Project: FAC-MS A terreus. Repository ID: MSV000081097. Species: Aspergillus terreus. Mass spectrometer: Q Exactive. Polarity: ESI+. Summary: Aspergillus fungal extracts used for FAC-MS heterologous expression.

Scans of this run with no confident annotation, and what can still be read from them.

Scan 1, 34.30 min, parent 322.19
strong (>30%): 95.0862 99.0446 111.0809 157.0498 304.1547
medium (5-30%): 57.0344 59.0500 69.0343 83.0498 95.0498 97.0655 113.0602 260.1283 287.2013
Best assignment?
Low-mass fragments fit 113.0602 C6H9O2+, 111.0809 C7H11O+, 99.0446 C5H7O2+, 97.0655 C6H9O+, 95.0862 C7H11+, 95.0498 C6H7O+.

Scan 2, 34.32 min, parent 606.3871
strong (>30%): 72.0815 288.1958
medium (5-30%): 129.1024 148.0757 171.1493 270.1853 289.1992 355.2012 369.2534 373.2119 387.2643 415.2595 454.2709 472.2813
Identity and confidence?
Low-mass fragments fit 171.1493 C9H19N2O+, 148.0757 C9H10NO+, 129.1024 C6H13N2O+.

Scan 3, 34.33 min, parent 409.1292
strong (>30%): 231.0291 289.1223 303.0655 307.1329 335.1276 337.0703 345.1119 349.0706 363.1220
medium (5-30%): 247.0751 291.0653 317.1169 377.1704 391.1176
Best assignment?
Unassigned.

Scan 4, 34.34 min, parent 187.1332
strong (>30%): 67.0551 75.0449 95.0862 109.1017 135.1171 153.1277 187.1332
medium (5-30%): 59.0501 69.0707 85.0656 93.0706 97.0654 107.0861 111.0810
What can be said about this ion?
Low-mass fragments fit 153.1277 C10H17O+, 135.1171 C10H15+, 111.0810 C7H11O+, 109.1017 C8H13+, 97.0654 C6H9O+, 95.0862 C7H11+.

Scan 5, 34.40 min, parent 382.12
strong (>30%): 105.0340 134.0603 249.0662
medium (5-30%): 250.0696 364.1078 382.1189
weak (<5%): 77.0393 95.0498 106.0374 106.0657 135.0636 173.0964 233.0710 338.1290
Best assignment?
Not annotated.

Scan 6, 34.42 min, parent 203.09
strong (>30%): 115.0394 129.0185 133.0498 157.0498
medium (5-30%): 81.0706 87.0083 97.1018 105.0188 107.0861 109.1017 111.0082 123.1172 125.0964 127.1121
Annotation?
Low-mass fragments fit 157.0498 C7H9O4+, 133.0498 C5H9O4+, 129.0185 C5H5O4+, 127.1121 C8H15O+, 125.0964 C8H13O+, 115.0394 C5H7O3+, 105.0188 C3H5O4+.

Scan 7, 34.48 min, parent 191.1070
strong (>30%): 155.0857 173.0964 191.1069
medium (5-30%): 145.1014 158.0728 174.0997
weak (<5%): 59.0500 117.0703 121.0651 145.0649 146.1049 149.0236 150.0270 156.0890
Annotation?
Low-mass fragments fit 145.1014 C11H13+.

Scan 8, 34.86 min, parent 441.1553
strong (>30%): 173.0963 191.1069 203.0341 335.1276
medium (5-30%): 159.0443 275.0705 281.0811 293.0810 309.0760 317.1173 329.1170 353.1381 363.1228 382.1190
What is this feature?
Reads as calcium adduct ion (CaC16H30N2O8Na+). Confidence 0.59.

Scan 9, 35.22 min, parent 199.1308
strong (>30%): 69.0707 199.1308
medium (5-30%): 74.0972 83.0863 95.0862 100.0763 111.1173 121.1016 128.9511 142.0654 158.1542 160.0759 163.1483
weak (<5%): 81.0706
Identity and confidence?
Unknown.

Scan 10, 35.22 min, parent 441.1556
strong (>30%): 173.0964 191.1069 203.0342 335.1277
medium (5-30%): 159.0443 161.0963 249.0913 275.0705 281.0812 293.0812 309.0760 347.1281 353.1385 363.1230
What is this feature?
Reads as calcium adduct ion (CaC16H30N2O8Na+). Confidence 0.59.

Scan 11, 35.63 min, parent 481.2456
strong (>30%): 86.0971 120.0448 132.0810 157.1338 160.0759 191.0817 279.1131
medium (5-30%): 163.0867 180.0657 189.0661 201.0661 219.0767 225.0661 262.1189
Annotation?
Low-mass fragments fit 157.1338 C8H17N2O+, 132.0810 C9H10N+.

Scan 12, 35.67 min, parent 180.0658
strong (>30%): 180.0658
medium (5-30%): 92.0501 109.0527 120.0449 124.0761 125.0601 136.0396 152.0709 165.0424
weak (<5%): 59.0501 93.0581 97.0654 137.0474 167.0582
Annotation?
Low-mass fragments fit 152.0709 C8H10NO2+, 125.0601 C7H9O2+, 124.0761 C7H10NO+, 97.0654 C6H9O+, 92.0501 C6H6N+.

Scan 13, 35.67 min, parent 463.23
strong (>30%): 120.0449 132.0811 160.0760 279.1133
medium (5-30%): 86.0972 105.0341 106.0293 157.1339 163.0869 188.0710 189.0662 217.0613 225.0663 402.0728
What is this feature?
Low-mass fragments fit 157.1339 C8H17N2O+, 132.0811 C9H10N+.

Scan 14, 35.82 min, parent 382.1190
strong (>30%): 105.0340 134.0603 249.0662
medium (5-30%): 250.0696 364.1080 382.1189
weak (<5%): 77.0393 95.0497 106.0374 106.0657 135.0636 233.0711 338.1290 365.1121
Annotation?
Unknown.

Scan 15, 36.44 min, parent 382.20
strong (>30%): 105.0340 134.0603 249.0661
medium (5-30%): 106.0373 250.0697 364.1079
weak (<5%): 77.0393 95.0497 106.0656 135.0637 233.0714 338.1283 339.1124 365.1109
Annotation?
Unassigned.

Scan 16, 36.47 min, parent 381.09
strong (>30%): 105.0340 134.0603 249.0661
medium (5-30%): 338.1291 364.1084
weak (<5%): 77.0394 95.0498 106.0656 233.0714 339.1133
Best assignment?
Unassigned.

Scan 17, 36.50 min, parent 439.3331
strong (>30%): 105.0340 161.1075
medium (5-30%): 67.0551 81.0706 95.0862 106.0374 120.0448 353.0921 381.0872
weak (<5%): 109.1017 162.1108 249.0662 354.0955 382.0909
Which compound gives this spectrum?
Low-mass fragments fit 161.1075 C10H13N2+, 95.0862 C7H11+.

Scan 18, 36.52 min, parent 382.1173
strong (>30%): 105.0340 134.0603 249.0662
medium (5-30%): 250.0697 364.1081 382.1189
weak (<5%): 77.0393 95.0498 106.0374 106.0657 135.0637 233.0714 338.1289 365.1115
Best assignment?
Unknown.

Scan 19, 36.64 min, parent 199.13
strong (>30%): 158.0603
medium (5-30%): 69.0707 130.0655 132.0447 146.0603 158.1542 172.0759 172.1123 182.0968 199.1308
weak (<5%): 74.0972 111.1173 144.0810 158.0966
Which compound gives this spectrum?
Unassigned.

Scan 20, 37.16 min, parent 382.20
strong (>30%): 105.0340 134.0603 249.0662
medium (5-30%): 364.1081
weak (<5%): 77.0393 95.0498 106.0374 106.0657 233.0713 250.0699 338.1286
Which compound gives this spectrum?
Not annotated.

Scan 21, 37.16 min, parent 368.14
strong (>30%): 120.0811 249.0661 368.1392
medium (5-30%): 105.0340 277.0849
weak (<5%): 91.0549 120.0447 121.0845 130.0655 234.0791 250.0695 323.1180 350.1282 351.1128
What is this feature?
Low-mass fragments fit 130.0655 C9H8N+, 120.0811 C8H10N+. Often a marker: 120.0811 (phenylalanine immonium); isomers are possible.

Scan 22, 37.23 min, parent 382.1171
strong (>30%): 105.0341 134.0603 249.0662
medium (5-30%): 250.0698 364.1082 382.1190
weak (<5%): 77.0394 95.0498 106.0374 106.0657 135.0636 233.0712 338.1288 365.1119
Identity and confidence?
No confident match or formula.

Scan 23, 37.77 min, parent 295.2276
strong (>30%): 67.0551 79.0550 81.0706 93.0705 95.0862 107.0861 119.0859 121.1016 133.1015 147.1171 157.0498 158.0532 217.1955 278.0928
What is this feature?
Low-mass fragments fit 147.1171 C11H15+, 133.1015 C10H13+, 121.1016 C9H13+, 119.0859 C9H11+, 107.0861 C8H11+, 95.0862 C7H11+, 93.0705 C7H9+.

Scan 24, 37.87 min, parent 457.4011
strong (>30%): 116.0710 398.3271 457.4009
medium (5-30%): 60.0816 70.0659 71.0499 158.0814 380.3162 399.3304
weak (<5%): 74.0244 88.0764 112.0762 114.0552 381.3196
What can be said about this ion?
Low-mass fragments fit 158.0814 C7H12NO3+, 116.0710 C5H10NO2+, 112.0762 C6H10NO+.

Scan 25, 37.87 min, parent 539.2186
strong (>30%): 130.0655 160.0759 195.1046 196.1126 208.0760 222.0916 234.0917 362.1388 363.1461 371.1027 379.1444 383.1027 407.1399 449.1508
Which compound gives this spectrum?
Low-mass fragments fit 130.0655 C9H8N+. Often a marker: 130.0655 (indole methylene); isomers are possible.

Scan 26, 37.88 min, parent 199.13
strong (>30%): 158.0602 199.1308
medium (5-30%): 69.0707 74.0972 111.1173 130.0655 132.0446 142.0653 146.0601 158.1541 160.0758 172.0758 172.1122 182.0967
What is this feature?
Not annotated.

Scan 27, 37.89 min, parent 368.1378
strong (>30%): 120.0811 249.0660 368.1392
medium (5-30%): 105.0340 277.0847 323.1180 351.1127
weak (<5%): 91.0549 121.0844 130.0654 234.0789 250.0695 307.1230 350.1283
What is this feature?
Low-mass fragments fit 130.0654 C9H8N+, 120.0811 C8H10N+. Often a marker: 120.0811 (phenylalanine immonium); isomers are possible.

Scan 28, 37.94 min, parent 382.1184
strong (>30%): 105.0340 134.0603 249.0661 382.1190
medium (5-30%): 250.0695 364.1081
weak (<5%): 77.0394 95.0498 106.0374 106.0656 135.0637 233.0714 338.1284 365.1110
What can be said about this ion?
No annotation.

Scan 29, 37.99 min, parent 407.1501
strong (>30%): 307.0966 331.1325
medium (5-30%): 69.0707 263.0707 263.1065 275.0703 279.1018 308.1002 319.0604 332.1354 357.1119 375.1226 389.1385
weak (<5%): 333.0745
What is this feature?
Unassigned.
